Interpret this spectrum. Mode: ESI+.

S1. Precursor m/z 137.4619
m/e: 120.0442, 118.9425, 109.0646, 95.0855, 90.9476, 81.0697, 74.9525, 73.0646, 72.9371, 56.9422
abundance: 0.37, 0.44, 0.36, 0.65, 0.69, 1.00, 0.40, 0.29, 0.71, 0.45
No formula scored well. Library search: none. Observed at 384 s.

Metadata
Listed for the study as a whole: Aspergillaceae sp., Meruliaceae sp.
Instrument: Q Exactive Plus
Extract: 50/50 methanol/water
Material: unwetted wood shavings
Study: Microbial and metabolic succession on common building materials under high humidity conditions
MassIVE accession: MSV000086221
